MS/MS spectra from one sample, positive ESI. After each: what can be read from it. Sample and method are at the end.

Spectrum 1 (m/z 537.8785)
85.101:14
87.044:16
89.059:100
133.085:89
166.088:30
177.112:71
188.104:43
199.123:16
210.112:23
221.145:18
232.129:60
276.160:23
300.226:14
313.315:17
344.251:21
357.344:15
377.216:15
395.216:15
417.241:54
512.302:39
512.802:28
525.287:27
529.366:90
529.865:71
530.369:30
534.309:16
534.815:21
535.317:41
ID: Low-mass fragments fit 89.059 C4H9O2+, 87.044 C4H7O2+, 85.101 C6H13+. No confident formula. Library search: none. It comes off at 451 s.

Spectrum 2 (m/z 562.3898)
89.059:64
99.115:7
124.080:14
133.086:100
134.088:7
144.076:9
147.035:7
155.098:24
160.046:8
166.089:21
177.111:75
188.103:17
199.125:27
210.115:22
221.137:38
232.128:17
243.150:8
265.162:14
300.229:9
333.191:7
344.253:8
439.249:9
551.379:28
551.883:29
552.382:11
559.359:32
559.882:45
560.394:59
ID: Low-mass fragments fit 144.076 C5H10N3O2+, 133.086 C6H13O3+, 89.059 C4H9O2+. No confident formula. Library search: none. It comes off at 448 s.

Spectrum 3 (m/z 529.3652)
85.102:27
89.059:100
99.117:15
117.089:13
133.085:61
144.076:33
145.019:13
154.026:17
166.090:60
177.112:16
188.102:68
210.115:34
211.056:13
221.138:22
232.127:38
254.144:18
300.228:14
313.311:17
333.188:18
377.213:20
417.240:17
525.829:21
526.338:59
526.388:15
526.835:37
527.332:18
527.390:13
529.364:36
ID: Low-mass fragments fit 144.076 C5H10N3O2+, 99.117 C7H15+, 85.102 C6H13+. No confident formula. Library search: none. It comes off at 451 s.
